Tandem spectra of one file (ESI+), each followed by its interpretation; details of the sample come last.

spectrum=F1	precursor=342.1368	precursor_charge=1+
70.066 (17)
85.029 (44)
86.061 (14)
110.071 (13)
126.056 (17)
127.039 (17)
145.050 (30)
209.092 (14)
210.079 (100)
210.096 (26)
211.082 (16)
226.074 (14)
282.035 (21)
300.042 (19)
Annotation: Best ion formula, uncertain: C16H24NO5S+. tR 1.7 min.
Chance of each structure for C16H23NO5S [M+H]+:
- 10% Cc1ccc(S(=O)(=O)OC2CCN(C(=O)OC(C)(C)C)C2)cc1
- 90% none of these

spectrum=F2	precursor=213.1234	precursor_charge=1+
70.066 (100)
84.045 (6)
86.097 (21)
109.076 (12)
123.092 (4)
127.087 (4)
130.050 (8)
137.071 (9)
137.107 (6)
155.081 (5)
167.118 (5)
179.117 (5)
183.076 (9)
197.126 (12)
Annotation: [M+H]+ of C10H16N2O3; a weak lead is Pro-Pro, O=C(O)C1CCCN1C(=O)C1CCCN1 or something close to it. Likely class: Carboxylic acids and derivatives. tR 1.7 min.
Chance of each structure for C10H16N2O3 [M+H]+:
- 65% Pro-Pro, O=C(O)C1CCCN1C(=O)C1CCCN1
- 35% none of these

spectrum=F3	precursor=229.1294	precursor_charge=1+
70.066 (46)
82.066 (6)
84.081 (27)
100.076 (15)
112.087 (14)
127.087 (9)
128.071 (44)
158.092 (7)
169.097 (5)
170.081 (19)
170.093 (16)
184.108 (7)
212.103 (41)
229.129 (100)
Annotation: C9H17N4O3+; most likely C9H16N4O3 as [M+H]+. No structure assigned. Likely class: Carboxylic acids and derivatives. tR 1.7 min.

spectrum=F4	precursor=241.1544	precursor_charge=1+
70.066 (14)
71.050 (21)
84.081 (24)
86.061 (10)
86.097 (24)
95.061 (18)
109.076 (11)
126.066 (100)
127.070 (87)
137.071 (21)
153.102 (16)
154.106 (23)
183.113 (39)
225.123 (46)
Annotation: Best ion formula, uncertain: C12H21N2O3+. This spectrum alone may not be enough to confirm it. tR 1.7 min.

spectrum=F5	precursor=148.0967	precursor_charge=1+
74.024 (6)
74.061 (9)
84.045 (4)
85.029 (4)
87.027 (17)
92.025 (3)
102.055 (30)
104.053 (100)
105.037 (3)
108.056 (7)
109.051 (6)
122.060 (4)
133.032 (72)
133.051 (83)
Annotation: Ion formula C6H14NO3+; adduct and structure open. Some main peaks are unassigned, so the spectrum may be mixed. tR 1.7 min.

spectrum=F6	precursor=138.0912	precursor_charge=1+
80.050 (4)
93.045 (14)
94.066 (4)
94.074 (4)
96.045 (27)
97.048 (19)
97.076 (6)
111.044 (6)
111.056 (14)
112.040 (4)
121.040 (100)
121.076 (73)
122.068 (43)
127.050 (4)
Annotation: C8H12NO+; most likely C8H11NO as [M+H]+. No structure assigned. Some main peaks are unassigned, so the spectrum may be mixed. tR 1.7 min.

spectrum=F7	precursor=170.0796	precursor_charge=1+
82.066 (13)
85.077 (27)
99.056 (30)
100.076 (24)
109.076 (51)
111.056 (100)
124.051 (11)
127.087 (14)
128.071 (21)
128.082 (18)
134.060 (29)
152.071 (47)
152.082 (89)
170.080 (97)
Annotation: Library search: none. Formula: undetermined. Neutral losses: H2O to 152.071. Fragments with one fitting formula: 152.071 C8H10NO2+, 128.082 C5H10N3O+, 128.071 C6H10NO2+, 124.051 C5H6N3O+, 111.056 C5H7N2O+, 100.076 C5H10NO+, 99.056 C4H7N2O+. tR 1.7 min.

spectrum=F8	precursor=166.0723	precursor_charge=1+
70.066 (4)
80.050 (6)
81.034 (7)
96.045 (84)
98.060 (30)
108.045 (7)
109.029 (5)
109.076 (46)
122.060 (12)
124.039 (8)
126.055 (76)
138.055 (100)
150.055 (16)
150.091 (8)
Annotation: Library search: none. Formula: undetermined. Fragments with one fitting formula: 138.055 C7H8NO2+, 126.055 C6H8NO2+, 124.039 C6H6NO2+, 122.060 C7H8NO+, 109.076 C6H9N2+, 108.045 C6H6NO+, 98.060 C5H8NO+, 96.045 C5H6NO+. tR 1.8 min.

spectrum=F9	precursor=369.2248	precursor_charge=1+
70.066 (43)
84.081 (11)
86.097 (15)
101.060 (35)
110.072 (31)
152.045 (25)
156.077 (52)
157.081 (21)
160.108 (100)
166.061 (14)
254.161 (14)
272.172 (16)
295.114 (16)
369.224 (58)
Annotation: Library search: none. Formula: undetermined. Fragments with one fitting formula: 160.108 C6H14N3O2+, 156.077 C6H10N3O2+, 152.045 C6H6N3O2+, 110.072 C5H8N3+, 101.060 C5H9O2+, 86.097 C5H12N+, 84.081 C5H10N+. Possible markers: 110.072 (histidine immonium). tR 1.8 min.

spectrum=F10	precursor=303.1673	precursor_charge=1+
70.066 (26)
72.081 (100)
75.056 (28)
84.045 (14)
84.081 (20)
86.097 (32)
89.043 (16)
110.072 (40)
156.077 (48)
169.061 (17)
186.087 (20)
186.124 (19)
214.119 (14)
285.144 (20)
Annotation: Best ion formula, uncertain: C12H23N4O5+. A better scan would help confirm this. tR 1.8 min.

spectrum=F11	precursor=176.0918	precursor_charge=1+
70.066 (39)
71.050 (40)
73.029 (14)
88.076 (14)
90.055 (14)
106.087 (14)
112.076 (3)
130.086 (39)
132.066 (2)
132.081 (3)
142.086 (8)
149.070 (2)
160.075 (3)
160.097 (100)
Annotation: Ion formula C7H14NO4+; adduct and structure open. tR 1.8 min.

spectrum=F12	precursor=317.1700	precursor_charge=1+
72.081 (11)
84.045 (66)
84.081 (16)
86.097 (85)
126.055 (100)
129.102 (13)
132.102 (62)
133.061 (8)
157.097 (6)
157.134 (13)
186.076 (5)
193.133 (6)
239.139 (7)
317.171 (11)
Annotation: C14H25N2O6+; most likely C14H24N2O6 as [M+H]+. No structure assigned. tR 1.8 min.

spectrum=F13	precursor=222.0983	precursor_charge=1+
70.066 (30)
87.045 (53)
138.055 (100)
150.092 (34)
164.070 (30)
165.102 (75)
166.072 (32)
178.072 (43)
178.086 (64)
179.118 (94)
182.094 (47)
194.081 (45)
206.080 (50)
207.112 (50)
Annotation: Best ion formula, uncertain: C9H12N5O2+. This spectrum alone may not be enough to confirm it. tR 1.8 min.
Chance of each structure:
- 26% Isosepiapterin, CCC(=O)C1=Nc2c([nH]c(N)nc2=O)NC1 as [M+H]+
- 3% Dihydrobiopterin, CC(O)C(O)C1=Nc2c([nH]c(N)nc2=O)NC1 as [M+H-H2O]+
- 71% none of these

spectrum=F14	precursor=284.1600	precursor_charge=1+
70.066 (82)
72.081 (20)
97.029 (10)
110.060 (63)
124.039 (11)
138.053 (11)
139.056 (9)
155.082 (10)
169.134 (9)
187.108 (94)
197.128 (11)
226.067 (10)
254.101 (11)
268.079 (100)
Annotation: Best ion formula, uncertain: C13H22N3O4+. tR 1.8 min.
Chance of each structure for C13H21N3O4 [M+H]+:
- 21% Pro-Pro-Ala, CC(NC(=O)C1CCCN1C(=O)C1CCCN1)C(=O)O
- 15% Pro-Ala-Pro, CC(NC(=O)C1CCCN1)C(=O)N1CCCC1C(=O)O
- 64% none of these

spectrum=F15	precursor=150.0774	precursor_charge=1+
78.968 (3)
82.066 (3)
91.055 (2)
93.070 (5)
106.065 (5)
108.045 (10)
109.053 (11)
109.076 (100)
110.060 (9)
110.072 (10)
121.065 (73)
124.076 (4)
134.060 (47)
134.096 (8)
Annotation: Best ion formula, uncertain: C6H8N5+. Some main peaks are unassigned, so the spectrum may be mixed. tR 1.8 min.

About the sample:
Instrument: Q Exactive
Study design: Streptomyces sp. 11-1-2, a potato scab pathogen, was cultured on two nutrient-rich agar media to profile its specialized metabolites, including the phytotoxins nigericin and geldanamycin. Extracts from strain cultures were compared with medium-only controls.
Medium: modified maltose-yeast extract-malt extract agar
Run type: medium control
Dataset: Metabolomics of plant pathogen Streptomyces sp. 11-1-2
MassIVE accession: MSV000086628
